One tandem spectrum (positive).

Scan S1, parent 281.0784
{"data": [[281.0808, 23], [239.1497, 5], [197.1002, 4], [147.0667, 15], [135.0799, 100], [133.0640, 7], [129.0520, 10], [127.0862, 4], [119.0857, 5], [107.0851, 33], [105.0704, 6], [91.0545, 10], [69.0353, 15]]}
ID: By mass alone: 119.0857 C9H11+, 107.0851 C8H11+, 105.0704 C8H9+, 91.0545 C7H7+. RT 0.4 min.

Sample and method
Species: Homo sapiens
Study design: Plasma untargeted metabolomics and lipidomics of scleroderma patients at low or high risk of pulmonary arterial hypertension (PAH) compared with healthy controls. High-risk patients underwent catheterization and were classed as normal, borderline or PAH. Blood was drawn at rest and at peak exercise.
Clinical group: healthy control
Method: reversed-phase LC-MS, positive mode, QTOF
Treatment: rest
Material: plasma
Title: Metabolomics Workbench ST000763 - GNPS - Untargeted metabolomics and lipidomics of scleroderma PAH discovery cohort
